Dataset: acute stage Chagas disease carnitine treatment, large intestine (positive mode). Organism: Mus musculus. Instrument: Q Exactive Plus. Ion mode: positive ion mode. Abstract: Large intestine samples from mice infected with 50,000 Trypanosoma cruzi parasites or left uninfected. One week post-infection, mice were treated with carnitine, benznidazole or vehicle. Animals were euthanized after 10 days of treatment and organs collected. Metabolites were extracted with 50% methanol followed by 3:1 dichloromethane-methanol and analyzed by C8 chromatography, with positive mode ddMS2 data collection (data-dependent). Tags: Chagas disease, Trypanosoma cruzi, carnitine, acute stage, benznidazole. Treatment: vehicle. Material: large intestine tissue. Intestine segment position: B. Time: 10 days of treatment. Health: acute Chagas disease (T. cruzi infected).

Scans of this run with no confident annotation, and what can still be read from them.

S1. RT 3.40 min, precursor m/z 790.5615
1) 60.081=62 (C3H10N+)
2) 71.074=31
3) 86.097=301 (C5H12N+)
4) 87.100=25
5) 98.985=33
6) 104.107=21
7) 125.000=207 (C2H6O4P+)
8) 184.073=999 (C5H15NO4P+)
9) 185.077=81
10) 186.078=20
ID: Tentatively the lipid PC 34:2;O2 (C42H80NO10P, [M+H]+). Confidence 0.64.

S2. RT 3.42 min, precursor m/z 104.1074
1) 56.050=31 (C3H6N+ loss of C2H8O)
2) 58.066=131 (C3H8N+ loss of C2H6O)
3) 59.074=15
4) 60.045=221 (C2H6NO+ loss of C3H8)
5) 60.081=232 (C3H10N+ loss of C2H4O)
6) 61.011=29
7) 62.930=11
8) 69.034=18
9) 74.061=10 (C3H8NO+ loss of C2H6)
10) 79.055=11
11) 85.029=16
12) 86.061=26
13) 87.044=68
14) 88.040=30
15) 95.050=8
16) 102.092=56
17) 102.128=13
18) 104.107=999 (C5H14NO+ precursor)
ID: Tentative composition C5H14NO+. Possibly formed in the source. Confidence 0.83.

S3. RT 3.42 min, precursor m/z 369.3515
1) 55.055=129 (C4H7+)
2) 67.055=149 (C5H7+)
3) 69.070=148 (C5H9+)
4) 72.081=999
5) 81.070=281 (C6H9+)
6) 83.086=115 (C6H11+)
7) 93.070=122 (C7H9+)
8) 95.086=295 (C7H11+)
9) 105.070=127 (C8H9+)
10) 107.086=116 (C8H11+)
11) 109.101=211 (C8H13+)
12) 119.086=114 (C9H11+)
13) 132.102=487
14) 135.117=168 (C10H15+)
15) 147.117=230 (C11H15+)
16) 161.133=197 (C12H17+)
17) 184.073=123
18) 369.351=465 (C27H45+ precursor)
ID: C27H45+; most likely C27H48O2 as [M+H-2H2O]+. No structure assigned. Class: Steroids and steroid derivatives. Confidence 0.81.
Possible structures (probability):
  5% 5-beta-cholestan-3-beta,6-beta-diol, CC(C)CCCC(C)C1CCC2C3CC(O)C4CC(O)CCC4(C)C3CCC12C as [M+H-2H2O]+
  4% Cholestan-3-One, CC(C)CCCC(C)C1CCC2C3CCC4CC(=O)CCC4(C)C3CCC12C as [M+H-H2O]+
  4% CC(C)CCCC(C)C1CCC2C3CCC4CC(O)CC(O)C4(C)C3CCC12C as [M+H-2H2O]+
  87% something else

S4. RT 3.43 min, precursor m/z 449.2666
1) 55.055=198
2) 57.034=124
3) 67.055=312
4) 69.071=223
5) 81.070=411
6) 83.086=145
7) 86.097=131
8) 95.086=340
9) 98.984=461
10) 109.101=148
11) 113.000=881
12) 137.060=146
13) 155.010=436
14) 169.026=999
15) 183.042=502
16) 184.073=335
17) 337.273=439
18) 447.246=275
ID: Small ions: 109.101 C8H13+, 95.086 C7H11+, 86.097 C5H12N+, 83.086 C6H11+, 81.070 C6H9+, 69.071 C5H9+, 67.055 C5H7+, 57.034 C3H5O+, 55.055 C4H7+. Formula: undetermined. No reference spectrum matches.

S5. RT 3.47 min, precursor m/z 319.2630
1) 55.055=175 (C4H7+)
2) 67.055=473 (C5H7+)
3) 69.071=187 (C5H9+)
4) 79.055=410 (C6H7+)
5) 81.070=513 (C6H9+)
6) 91.055=335 (C7H7+)
7) 93.070=638 (C7H9+)
8) 95.086=370 (C7H11+)
9) 105.070=315 (C8H9+)
10) 107.086=313 (C8H11+)
11) 119.086=326 (C9H11+)
12) 121.101=449 (C9H13+)
13) 131.086=142 (C10H11+)
14) 133.101=233 (C10H13+)
15) 135.117=169 (C10H15+)
16) 147.117=192 (C11H15+)
17) 287.237=222 (C20H31O+ loss of CH4O)
18) 319.263=999 (C21H35O2+ precursor)
ID: Tentatively the lipid FA 20:3;O methyl ester (C21H36O3, [M+H-H2O]+). Confidence 0.74.

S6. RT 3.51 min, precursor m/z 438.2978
1) 55.055=215 (C4H7+)
2) 57.071=402 (C4H9+)
3) 67.055=167 (C5H7+)
4) 69.070=192 (C5H9+)
5) 71.086=172 (C5H11+)
6) 81.070=174 (C6H9+)
7) 84.081=342 (C5H10N+)
8) 95.086=209 (C7H11+)
9) 98.985=689 (H4O4P+)
10) 113.000=266 (CH6O4P+)
11) 155.010=518 (C3H8O5P+)
12) 183.042=917 (C5H12O5P+)
13) 266.284=999 (C18H36N+)
14) 267.287=192
15) 284.294=518 (C18H38NO+)
16) 313.273=468 (C19H37O3+)
17) 420.287=405 (C21H43NO5P+ loss of H2O)
18) 438.298=664 (C21H45NO6P+ precursor)
ID: C21H45NO6P+; most likely C21H44NO6P as [M+H]+. No structure assigned. Class: Glycerophospholipids. Confidence 0.82.

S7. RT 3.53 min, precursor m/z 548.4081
1) 55.055=305 (C4H7+)
2) 57.071=246 (C4H9+)
3) 67.055=268 (C5H7+)
4) 69.071=249 (C5H9+)
5) 81.070=282 (C6H9+)
6) 84.081=419 (C5H10N+)
7) 86.097=549 (C5H12N+)
8) 95.086=252 (C7H11+)
9) 98.985=310 (H4O4P+)
10) 104.107=976 (C5H14NO+)
11) 125.000=286 (C2H6O4P+)
12) 184.073=999 (C5H15NO4P+)
13) 376.393=741 (C26H50N+)
14) 378.408=540
15) 394.404=557 (C26H52NO+)
16) 396.420=225 (C26H54NO+)
17) 530.398=356 (C29H57NO5P+ loss of H2O)
18) 548.410=852 (C29H59NO6P+ precursor)
ID: C29H59NO6P+; most likely C29H58NO6P as [M+H]+. No structure assigned. Class: Glycerophospholipids. Confidence 0.87.

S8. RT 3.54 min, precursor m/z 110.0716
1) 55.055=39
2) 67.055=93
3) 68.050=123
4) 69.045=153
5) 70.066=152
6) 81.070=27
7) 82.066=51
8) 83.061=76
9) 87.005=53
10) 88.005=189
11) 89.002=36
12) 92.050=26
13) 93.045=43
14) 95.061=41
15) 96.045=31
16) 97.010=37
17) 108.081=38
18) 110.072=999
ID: The ion is C5H8N3+.

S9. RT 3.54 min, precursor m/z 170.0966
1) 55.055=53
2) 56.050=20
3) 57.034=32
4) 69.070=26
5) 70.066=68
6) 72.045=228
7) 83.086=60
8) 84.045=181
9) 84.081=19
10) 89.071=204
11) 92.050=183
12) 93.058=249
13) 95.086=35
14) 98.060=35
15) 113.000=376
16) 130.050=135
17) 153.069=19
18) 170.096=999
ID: The ion is C12H12N+.

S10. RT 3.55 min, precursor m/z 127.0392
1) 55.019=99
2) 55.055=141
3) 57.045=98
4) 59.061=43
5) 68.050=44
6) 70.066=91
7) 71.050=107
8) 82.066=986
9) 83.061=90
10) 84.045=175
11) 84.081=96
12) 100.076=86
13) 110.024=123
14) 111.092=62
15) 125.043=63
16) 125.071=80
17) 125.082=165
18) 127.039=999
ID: Tentative composition C6H7O3+. This scan alone may not settle the call.

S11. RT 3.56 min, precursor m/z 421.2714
1) 57.034=83 (C3H5O+)
2) 57.071=102 (C4H9+)
3) 67.055=53 (C5H7+)
4) 69.070=58 (C5H9+)
5) 71.086=68 (C5H11+)
6) 81.070=76 (C6H9+)
7) 83.086=46 (C6H11+)
8) 85.102=38
9) 86.097=34
10) 95.086=80 (C7H11+)
11) 98.984=965 (H4O4P+)
12) 109.101=37
13) 113.000=100 (CH6O4P+)
14) 155.010=842 (C3H8O5P+)
15) 169.026=92 (C4H10O5P+)
16) 183.042=999 (C5H12O5P+)
17) 184.046=59
18) 184.073=49
ID: Tentative composition C21H42O6P+. Confidence 0.58.

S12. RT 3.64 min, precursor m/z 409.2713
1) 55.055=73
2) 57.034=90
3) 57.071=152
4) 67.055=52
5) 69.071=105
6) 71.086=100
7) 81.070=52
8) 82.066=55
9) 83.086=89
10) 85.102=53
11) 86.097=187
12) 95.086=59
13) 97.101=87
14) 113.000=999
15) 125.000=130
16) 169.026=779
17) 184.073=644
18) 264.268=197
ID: Small ions: 97.101 C7H13+, 95.086 C7H11+, 86.097 C5H12N+, 85.102 C6H13+, 83.086 C6H11+, 82.066 C5H8N+, 81.070 C6H9+, 71.086 C5H11+, 69.071 C5H9+, 67.055 C5H7+, 57.071 C4H9+, 57.034 C3H5O+, 55.055 C4H7+. Formula: undetermined. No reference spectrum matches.

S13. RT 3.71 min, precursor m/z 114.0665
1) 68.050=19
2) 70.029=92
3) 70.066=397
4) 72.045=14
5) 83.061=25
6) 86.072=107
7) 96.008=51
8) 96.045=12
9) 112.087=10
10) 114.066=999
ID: C4H8N3O+; most likely C4H7N3O as [M+H]+. No structure assigned.

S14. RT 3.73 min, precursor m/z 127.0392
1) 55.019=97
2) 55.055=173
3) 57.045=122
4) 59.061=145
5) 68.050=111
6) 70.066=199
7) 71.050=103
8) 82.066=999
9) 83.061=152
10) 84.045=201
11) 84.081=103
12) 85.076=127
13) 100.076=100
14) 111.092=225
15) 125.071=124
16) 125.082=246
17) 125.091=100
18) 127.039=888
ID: Small ions: 71.050 C4H7O+, 57.045 C2H5N2+, 55.055 C4H7+, 55.019 C3H3O+. Formula: undetermined. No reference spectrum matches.

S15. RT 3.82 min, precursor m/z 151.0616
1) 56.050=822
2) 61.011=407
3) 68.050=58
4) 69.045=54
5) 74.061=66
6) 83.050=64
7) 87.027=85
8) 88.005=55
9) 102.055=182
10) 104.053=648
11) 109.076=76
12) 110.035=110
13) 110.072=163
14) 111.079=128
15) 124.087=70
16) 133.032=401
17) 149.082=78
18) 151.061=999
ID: Tentative composition C6H7N4O+.
